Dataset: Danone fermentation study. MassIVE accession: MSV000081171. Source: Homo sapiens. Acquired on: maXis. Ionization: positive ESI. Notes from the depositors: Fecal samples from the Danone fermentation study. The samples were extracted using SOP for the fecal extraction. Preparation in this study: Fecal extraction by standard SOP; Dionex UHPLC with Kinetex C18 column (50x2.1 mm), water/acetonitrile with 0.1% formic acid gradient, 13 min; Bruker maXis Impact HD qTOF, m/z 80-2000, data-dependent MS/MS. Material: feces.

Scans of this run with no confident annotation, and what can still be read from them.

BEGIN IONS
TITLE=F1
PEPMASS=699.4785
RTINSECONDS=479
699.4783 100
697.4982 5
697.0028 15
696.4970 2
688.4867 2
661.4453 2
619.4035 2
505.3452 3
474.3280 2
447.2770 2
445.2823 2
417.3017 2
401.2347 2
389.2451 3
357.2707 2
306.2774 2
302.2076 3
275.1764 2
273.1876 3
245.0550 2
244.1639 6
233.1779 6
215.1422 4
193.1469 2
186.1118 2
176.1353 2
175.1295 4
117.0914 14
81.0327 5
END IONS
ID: Best ion formula, uncertain: C40H68NaO8+. This ion alone may not settle the call.

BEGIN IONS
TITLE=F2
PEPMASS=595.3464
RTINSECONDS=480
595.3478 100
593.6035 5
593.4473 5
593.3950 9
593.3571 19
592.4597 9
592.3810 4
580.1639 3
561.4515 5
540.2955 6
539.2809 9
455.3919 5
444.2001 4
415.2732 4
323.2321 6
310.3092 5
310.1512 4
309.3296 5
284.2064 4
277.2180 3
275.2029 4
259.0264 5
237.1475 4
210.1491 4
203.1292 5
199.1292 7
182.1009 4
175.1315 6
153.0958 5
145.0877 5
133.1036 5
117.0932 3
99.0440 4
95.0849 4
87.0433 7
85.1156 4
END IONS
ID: Small ions: 99.0440 C5H7O2+, 95.0849 C7H11+, 87.0433 C4H7O2+. Formula: undetermined. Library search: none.

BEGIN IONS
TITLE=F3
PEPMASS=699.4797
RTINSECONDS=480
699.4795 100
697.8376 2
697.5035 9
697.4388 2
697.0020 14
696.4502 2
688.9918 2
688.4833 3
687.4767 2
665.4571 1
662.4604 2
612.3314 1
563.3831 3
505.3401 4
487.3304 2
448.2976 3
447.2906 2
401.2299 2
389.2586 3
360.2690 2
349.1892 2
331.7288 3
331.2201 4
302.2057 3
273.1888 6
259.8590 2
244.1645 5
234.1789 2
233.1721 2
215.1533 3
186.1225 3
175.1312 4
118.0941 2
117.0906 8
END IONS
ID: Best ion formula, uncertain: C40H68NaO8+. This ion alone may not settle the call.

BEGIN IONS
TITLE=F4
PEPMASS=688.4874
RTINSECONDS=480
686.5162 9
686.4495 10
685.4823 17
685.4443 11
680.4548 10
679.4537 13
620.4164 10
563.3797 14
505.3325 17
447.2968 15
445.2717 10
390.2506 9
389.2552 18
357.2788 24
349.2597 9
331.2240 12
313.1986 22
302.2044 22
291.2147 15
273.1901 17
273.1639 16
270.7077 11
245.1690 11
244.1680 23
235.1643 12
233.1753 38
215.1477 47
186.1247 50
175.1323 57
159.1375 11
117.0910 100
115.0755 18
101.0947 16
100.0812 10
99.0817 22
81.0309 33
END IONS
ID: Small ions: 159.1375 C9H19O2+, 117.0910 C6H13O2+, 115.0755 C6H11O2+. Formula: undetermined. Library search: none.

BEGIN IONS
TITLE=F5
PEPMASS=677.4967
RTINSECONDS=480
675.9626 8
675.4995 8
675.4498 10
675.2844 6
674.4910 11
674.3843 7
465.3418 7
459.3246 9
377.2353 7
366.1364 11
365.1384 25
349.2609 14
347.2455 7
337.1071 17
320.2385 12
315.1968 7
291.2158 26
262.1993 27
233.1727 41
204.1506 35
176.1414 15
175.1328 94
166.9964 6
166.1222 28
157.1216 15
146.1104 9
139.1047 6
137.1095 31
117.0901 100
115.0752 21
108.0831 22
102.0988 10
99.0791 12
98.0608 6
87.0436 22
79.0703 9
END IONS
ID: Best ion formula, uncertain: C40H69O8+. This scan alone may not settle the call.
Peak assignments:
- 465.3418 C24H49O8+
- 291.2158 C15H31O5+
- 204.1506 C14H20O+•
- 175.1328 C9H19O3+
- 157.1216 C9H17O2+
- 117.0901 C6H13O2+
- 115.0752 C6H11O2+
- 87.0436 C4H7O2+

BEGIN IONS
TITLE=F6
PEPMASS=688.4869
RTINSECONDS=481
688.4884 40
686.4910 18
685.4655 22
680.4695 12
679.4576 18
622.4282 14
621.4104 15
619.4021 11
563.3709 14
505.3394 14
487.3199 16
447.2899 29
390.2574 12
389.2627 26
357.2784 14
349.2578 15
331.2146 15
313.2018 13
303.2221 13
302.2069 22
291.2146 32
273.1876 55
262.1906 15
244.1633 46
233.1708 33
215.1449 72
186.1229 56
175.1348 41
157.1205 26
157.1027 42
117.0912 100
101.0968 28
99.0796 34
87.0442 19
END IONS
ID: Small ions: 117.0912 C6H13O2+, 87.0442 C4H7O2+. Formula: undetermined. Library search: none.

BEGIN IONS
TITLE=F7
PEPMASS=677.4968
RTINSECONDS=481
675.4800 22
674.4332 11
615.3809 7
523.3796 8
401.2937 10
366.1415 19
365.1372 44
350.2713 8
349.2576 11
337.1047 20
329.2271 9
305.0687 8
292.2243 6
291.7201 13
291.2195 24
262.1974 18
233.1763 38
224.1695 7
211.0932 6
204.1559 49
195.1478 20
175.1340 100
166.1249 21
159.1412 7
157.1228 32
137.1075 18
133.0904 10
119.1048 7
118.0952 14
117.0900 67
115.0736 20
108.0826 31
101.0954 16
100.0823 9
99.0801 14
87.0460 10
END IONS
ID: Best ion formula, uncertain: C40H69O8+. This scan alone may not settle the call.

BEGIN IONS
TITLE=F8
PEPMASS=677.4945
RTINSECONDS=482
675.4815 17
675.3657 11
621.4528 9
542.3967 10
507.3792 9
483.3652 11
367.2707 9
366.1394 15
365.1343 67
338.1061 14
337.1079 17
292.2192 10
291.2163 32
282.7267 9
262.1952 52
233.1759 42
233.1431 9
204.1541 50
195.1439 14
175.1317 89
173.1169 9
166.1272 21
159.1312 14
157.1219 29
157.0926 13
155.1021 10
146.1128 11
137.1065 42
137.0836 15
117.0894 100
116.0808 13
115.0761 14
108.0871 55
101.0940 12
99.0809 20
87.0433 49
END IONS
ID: Small ions: 173.1169 C9H17O3+, 157.1219 C9H17O2+, 137.1065 C8H13N2+, 87.0433 C4H7O2+. Formula: undetermined. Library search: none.
